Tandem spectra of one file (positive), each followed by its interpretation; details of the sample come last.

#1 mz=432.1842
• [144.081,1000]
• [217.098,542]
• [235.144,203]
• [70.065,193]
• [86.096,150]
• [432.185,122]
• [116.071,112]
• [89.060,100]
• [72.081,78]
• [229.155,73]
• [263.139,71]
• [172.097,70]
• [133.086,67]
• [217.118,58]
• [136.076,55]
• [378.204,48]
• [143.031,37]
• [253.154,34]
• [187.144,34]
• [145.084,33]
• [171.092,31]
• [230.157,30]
Low-mass fragments fit 172.097 C8H14NO3+, 144.081 C10H10N+, 136.076 C8H10NO+, 116.071 C5H10NO2+, 89.060 C4H9O2+, 86.096 C5H12N+, 72.081 C4H10N+, 70.065 C4H8N+. Retention 1.5 min.

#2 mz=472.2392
• [70.065,1000] <C4H8N+>
• [86.096,337] <C5H12N+>
• [187.108,322] <C8H15N2O3+>
• [129.102,203] <C6H13N2O+>
• [173.092,199] <C7H13N2O3+>
• [116.070,191] <C5H10NO2+>
• [230.113,144] <C9H16N3O4+>
• [84.081,144] <C5H10N+>
• [231.097,142] <C9H15N2O5+>
• [110.071,119] <C5H8N3+>
• [72.081,112] <C4H10N+>
• [84.044,107] <C4H6NO+>
• [143.118,106] <C7H15N2O+>
• [244.129,101] <C10H18N3O4+>
• [229.154,98] <C11H21N2O3+>
• [126.055,97] <C6H8NO2+>
• [245.113,90] <C10H17N2O5+>
• [120.081,82] <C8H10N+>
• [147.076,81] <C5H11N2O3+>
• [83.049,74] <C5H7O+>
• [215.139,74] <C10H19N2O3+>
• [310.130,73]
Likely formula C20H33N5O8 ([M+H]+, ion C20H34N5O8+). Retention 1.0 min.

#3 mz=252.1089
• [178.072,1000] <C7H8N5O+ loss of C3H6O2>
• [252.107,204] <precursor>
• [201.007,118]
• [206.067,87] <C8H8N5O2+ loss of C2H6O>
• [179.075,41]
• [219.018,39]
Likely formula C10H13N5O3 ([M+H]+, ion C10H14N5O3+). Class: Carboxylic acids and derivatives. Retention 1.5 min.
Structure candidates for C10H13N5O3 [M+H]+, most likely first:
  CCOC(=O)C(C)Nc1nc2nc[nH]c2c(=O)[nH]1 (in silico) (0.15)
  none of these (0.85)

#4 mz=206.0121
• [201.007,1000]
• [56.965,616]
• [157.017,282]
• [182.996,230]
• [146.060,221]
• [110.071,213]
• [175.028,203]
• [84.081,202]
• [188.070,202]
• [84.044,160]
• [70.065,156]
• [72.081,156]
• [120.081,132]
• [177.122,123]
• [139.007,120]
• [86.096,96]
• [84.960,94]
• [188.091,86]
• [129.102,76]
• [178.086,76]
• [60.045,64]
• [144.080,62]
Probably not a sample metabolite as such: calcium adduct ion, CaC8H8NO3+. Retention 1.5 min.

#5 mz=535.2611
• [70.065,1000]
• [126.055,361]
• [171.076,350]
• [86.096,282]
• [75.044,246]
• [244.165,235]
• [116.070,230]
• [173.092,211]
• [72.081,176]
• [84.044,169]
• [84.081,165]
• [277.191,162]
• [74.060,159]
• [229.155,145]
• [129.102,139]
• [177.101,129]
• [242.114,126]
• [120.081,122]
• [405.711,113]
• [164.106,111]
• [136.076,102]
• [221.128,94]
Formula candidates: C22H39N4O11+ (score 0.21, explains 92%). Low-mass fragments fit 173.092 C7H13N2O3+, 171.076 C7H11N2O3+, 136.076 C8H10NO+, 126.055 C6H8NO2+, 120.081 C8H10N+, 116.070 C5H10NO2+, 86.096 C5H12N+, 84.081 C5H10N+, 84.044 C4H6NO+, 75.044 C3H7O2+, 74.060 C3H8NO+, 72.081 C4H10N+, 70.065 C4H8N+. Retention 1.1 min.

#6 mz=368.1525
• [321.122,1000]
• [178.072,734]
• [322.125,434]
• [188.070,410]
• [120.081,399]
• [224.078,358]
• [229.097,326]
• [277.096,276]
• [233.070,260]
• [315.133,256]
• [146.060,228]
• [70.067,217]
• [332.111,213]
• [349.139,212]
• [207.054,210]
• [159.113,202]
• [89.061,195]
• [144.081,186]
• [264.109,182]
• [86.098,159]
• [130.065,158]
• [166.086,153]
Low-mass fragments fit 159.113 C7H15N2O2+, 144.081 C10H10N+, 130.065 C9H8N+, 120.081 C8H10N+. Retention 1.1 min.

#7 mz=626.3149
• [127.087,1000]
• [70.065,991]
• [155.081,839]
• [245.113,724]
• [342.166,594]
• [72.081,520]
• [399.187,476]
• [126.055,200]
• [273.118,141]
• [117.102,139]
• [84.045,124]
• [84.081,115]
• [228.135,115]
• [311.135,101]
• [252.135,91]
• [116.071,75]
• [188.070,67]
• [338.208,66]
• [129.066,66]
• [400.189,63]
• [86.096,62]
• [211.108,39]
Low-mass fragments fit 155.081 C7H11N2O2+, 129.066 C5H9N2O2+, 127.087 C6H11N2O+, 117.102 C5H13N2O+, 116.071 C5H10NO2+, 86.096 C5H12N+, 84.081 C5H10N+, 84.045 C4H6NO+, 72.081 C4H10N+, 70.065 C4H8N+. Retention 1.0 min.

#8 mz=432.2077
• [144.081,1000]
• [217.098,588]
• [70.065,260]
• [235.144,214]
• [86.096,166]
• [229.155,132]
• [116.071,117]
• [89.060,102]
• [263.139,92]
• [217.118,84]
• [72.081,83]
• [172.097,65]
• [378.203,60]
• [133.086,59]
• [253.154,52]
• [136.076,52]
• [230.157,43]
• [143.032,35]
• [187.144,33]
Low-mass fragments fit 144.081 C10H10N+, 136.076 C8H10NO+, 116.071 C5H10NO2+, 89.060 C4H9O2+, 86.096 C5H12N+, 72.081 C4H10N+, 70.065 C4H8N+. Retention 1.5 min.

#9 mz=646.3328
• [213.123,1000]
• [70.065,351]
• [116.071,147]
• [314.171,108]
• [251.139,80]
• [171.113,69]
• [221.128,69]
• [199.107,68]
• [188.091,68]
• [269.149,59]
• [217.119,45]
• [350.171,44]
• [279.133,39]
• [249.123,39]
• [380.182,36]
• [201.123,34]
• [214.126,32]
Formula candidates: C33H48N3O10+ (score 0.18, explains 95%). Low-mass fragments fit 171.113 C8H15N2O2+, 116.071 C5H10NO2+, 70.065 C4H8N+. Retention 1.1 min.

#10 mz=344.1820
• [116.071,1000] <C5H10NO2+>
• [201.123,388] <C9H17N2O3+>
• [70.065,296] <C4H8N+>
• [86.096,253] <C5H12N+>
• [89.060,200] <C4H9O2+>
• [133.086,128]
• [120.081,84] <C8H10N+>
• [144.081,69] <C10H10N+>
• [87.044,58] <C4H7O2+>
• [183.113,52] <C9H15N2O2+>
• [72.081,52] <C4H10N+>
• [229.118,51] <C10H17N2O4+>
• [200.139,46] <C9H18N3O2+>
• [141.102,40]
• [327.200,36]
• [229.154,34]
• [103.039,33]
• [156.102,31]
[M+H]+ of C15H25N3O6; a weak lead is Asp-Ile-Pro, CCC(C)C(NC(=O)C(N)CC(=O)O)C(=O)N1CCCC1C(=O)O or something close to it. Class: Carboxylic acids and derivatives. Retention 1.5 min.
Structure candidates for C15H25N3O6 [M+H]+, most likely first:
  Asp-Ile-Pro, CCC(C)C(NC(=O)C(N)CC(=O)O)C(=O)N1CCCC1C(=O)O (0.45)
  Asp-Leu-Pro, CC(C)CC(NC(=O)C(N)CC(=O)O)C(=O)N1CCCC1C(=O)O (0.05)
  none of these (0.50)

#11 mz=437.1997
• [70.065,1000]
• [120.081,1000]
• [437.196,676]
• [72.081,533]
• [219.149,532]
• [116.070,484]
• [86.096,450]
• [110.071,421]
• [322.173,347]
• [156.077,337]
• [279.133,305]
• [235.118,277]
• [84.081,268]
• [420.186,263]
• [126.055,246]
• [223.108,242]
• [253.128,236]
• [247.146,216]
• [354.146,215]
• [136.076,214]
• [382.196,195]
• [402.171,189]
Low-mass fragments fit 136.076 C8H10NO+, 126.055 C6H8NO2+, 120.081 C8H10N+, 116.070 C5H10NO2+, 110.071 C5H8N3+, 86.096 C5H12N+, 84.081 C5H10N+, 72.081 C4H10N+, 70.065 C4H8N+. Retention 1.1 min.

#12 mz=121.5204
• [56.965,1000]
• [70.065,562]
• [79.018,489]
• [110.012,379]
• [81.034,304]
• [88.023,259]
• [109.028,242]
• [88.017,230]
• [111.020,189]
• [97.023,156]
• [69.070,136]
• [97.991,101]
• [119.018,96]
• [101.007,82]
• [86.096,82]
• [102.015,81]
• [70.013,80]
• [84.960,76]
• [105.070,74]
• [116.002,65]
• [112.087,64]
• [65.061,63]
Unassigned. Retention 1.0 min.

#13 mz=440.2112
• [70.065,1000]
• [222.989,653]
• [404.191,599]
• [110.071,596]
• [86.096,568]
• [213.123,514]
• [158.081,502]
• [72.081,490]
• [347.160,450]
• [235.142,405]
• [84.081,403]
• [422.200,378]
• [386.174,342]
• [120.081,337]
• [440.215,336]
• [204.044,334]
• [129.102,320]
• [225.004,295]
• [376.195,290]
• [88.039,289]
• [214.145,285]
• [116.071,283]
Neutral losses: H2O to 422.200, 2 H2O to 404.191, CH2O2 + H2O to 376.195. Low-mass fragments fit 158.081 C7H12NO3+, 129.102 C6H13N2O+, 120.081 C8H10N+, 116.071 C5H10NO2+, 110.071 C5H8N3+, 88.039 C3H6NO2+, 86.096 C5H12N+, 84.081 C5H10N+, 72.081 C4H10N+, 70.065 C4H8N+. Retention 1.1 min.

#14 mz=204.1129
• [176.118,1000] <C10H14N3+ loss of CO>
• [126.055,472]
• [84.044,316] <C4H6NO+>
• [86.096,270]
• [138.055,217]
• [95.060,211] <C5H7N2+>
• [132.102,150]
• [60.045,104] <C2H6NO+>
• [144.065,89]
• [84.081,83] <C5H10N+>
• [82.065,66] <C5H8N+>
• [120.081,61] <C8H10N+ loss of C3H4N2O>
• [94.065,58] <C6H8N+>
• [70.065,53] <C4H8N+>
• [188.070,47]
• [177.122,46]
• [96.044,46] <C5H6NO+>
• [146.060,44] <C9H8NO+ loss of C2H6N2>
• [186.076,42]
• [98.060,40] <C5H8NO+>
• [84.960,39]
• [56.965,39]
Likely formula C11H13N3O ([M+H]+, ion C11H14N3O+). Retention 1.6 min.

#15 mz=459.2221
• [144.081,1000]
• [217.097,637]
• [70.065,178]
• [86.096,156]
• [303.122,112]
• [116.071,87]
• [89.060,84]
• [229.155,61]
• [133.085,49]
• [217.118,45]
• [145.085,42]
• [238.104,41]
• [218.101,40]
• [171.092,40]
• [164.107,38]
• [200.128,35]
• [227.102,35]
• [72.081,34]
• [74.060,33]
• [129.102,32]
Low-mass fragments fit 144.081 C10H10N+, 116.071 C5H10NO2+, 89.060 C4H9O2+, 86.096 C5H12N+, 70.065 C4H8N+. Retention 1.5 min.

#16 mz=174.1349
• [70.065,1000] <C4H8N+>
• [174.135,718] <precursor>
• [82.065,693]
• [144.081,558]
• [157.108,466] <C6H13N4O+ loss of NH3>
• [115.087,466] <C5H11N2O+ loss of CH5N3>
• [128.107,428]
• [84.081,419]
• [60.056,417]
• [84.960,323]
• [56.965,237]
• [146.041,207]
• [112.087,193] <C5H10N3+ loss of CH6N2O>
• [86.096,188]
• [114.103,168] <C5H12N3+ loss of CH4N2O>
• [98.060,152]
• [145.084,151]
• [128.070,138]
• [165.007,134]
• [100.991,129]
• [100.076,105]
• [83.049,103]
Likely formula C6H15N5O ([M+H]+, ion C6H16N5O+). Retention 1.6 min.
Structure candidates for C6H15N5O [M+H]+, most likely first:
  2-amino-5-carbamimidamidopentanimidic acid, N=C(N)NCCCC(N)C(N)=O (0.38)
  2-amino-5-(hydrazinylmethylideneamino)pentanamide, NNC=NCCCC(N)C(N)=O (0.09)
  2-amino-6-(aminodiazenyl)hexanamide, NN=NCCCCC(N)C(N)=O (0.03)
  none of these (0.50)

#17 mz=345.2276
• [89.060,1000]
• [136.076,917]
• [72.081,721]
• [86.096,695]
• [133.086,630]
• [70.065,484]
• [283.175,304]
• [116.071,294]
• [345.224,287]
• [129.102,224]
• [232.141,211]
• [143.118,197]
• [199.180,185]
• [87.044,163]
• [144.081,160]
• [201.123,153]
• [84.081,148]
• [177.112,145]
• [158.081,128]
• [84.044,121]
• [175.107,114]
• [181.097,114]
Low-mass fragments fit 144.081 C10H10N+, 143.118 C7H15N2O+, 136.076 C8H10NO+, 129.102 C6H13N2O+, 116.071 C5H10NO2+, 89.060 C4H9O2+, 87.044 C4H7O2+, 86.096 C5H12N+, 84.081 C5H10N+, 84.044 C4H6NO+, 72.081 C4H10N+, 70.065 C4H8N+. Retention 1.1 min.

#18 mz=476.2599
• [72.081,1000] <C4H10N+>
• [144.081,813] <C10H10N+>
• [86.096,722] <C5H12N+>
• [116.071,647] <C5H10NO2+>
• [70.065,637] <C4H8N+>
• [201.123,620] <C9H17N2O3+>
• [216.123,612] <C10H18NO4+>
• [297.180,538] <C15H25N2O4+>
• [198.112,440] <C10H16NO3+>
• [249.159,434] <C14H21N2O2+>
• [89.060,418] <C4H9O2+>
• [279.170,387] <C15H23N2O3+>
• [84.081,313] <C5H10N+>
• [110.060,313] <C6H8NO+>
• [247.128,299] <C10H19N2O5+>
• [277.154,287]
• [229.117,285] <C10H17N2O4+>
• [217.098,284] <C12H13N2O2+>
• [133.086,264]
• [307.165,247]
• [325.175,231] <C16H25N2O5+>
• [110.071,228] <C5H8N3+>
Likely formula C21H37N3O9 ([M+H]+, ion C21H38N3O9+). This scan alone may not settle the call. Retention 1.5 min.

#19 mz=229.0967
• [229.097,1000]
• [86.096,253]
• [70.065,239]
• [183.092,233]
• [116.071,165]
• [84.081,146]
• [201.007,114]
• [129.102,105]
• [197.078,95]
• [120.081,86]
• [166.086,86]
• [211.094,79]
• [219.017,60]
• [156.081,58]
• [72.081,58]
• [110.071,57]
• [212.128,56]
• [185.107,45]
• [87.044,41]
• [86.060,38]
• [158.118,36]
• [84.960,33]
Tentative composition C13H13N2O2+. Retention 1.3 min.

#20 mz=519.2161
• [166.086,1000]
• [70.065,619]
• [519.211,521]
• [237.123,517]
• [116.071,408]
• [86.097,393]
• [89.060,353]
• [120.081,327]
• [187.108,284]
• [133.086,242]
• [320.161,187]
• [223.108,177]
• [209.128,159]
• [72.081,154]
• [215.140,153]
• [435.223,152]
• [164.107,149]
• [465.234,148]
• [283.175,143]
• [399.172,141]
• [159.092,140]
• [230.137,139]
Formula candidates: C22H35N2O12+ (score 0.20, explains 96%). Low-mass fragments fit 159.092 C10H11N2+, 120.081 C8H10N+, 116.071 C5H10NO2+, 89.060 C4H9O2+, 86.097 C5H12N+, 72.081 C4H10N+, 70.065 C4H8N+. Retention 1.0 min.

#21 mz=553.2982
• [70.065,1000] <C4H8N+>
• [411.224,894] <C19H31N4O6+>
• [199.108,359] <C9H15N2O3+>
• [116.071,312] <C5H10NO2+>
• [296.160,261] <C14H22N3O4+>
• [126.055,215] <C6H8NO2+>
• [95.049,182] <C6H7O+>
• [144.081,137] <C10H10N+>
• [227.201,134] <C14H27O2+>
• [110.071,124] <C5H8N3+>
• [314.172,111] <C14H24N3O5+>
• [74.060,109] <C3H8NO+>
• [171.113,108] <C8H15N2O2+>
• [217.118,103] <C9H17N2O4+>
• [213.123,102] <C10H17N2O3+>
• [195.112,100] <C10H15N2O2+>
• [98.060,99] <C5H8NO+>
• [349.182,98] <C12H25N6O6+>
• [393.214,92] <C19H29N4O5+>
• [200.128,87] <C10H18NO3+>
• [84.081,87] <C5H10N+>
• [243.113,57] <C14H15N2O2+>
Tentative composition C25H41N6O8+. Retention 1.6 min.

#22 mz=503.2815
• [204.087,1000] <C8H14NO5+>
• [126.055,472] <C6H8NO2+>
• [138.055,454] <C7H8NO2+>
• [186.076,226] <C8H12NO4+>
• [168.066,199] <C8H10NO3+>
• [283.175,140] <C12H27O7+>
• [89.060,104] <C4H9O2+>
• [144.066,84] <C6H10NO3+>
• [84.044,81] <C4H6NO+>
• [70.065,74] <C4H8N+>
• [133.086,71]
• [144.081,50] <C10H10N+>
• [86.096,49] <C5H12N+>
• [205.090,37]
• [72.081,33]
• [116.071,32]
Likely formula C20H39NO12 ([M+NH4]+, ion C20H43N2O12+). Class: Organooxygen compounds. Retention 1.5 min.
Structure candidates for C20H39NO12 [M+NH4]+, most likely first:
  CC(=O)NC1C(OCCOCCOCCOCCOCCOCCO)OC(CO)C(O)C1O (in silico) (0.16)
  none of these (0.84)

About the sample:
Species: Homo sapiens
MS platform: Q Exactive
Study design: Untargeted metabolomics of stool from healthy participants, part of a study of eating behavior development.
Run details: extract: ethanol-water (9:1); material: stool; method: C18 RP-UHPLC, Q Exactive, positive mode; clinical group: healthy
Dataset: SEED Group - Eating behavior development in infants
Tags: Metabolomics
